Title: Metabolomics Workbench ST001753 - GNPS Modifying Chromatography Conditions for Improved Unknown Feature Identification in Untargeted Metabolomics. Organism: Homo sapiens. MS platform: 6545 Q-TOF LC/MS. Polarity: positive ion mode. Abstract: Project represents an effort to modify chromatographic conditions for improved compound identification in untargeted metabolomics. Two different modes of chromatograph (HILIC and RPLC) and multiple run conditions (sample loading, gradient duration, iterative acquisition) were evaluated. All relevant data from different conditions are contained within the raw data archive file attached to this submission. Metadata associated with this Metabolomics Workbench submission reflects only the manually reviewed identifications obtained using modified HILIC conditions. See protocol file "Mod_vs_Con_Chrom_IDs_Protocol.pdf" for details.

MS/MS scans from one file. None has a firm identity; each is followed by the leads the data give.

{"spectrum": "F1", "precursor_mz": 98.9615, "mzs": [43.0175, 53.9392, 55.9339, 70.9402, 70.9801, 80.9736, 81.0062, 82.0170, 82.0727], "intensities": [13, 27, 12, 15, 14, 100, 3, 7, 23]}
Reads as inorganic or metal-containing ion.

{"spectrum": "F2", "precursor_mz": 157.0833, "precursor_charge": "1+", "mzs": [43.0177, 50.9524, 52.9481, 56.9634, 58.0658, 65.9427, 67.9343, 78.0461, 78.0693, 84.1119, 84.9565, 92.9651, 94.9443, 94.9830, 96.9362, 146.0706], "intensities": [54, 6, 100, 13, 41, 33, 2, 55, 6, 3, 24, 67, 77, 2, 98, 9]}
Not annotated.

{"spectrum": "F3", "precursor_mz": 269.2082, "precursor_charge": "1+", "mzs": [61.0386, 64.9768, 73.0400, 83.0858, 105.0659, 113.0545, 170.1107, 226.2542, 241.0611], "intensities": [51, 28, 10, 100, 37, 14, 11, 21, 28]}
Unknown.
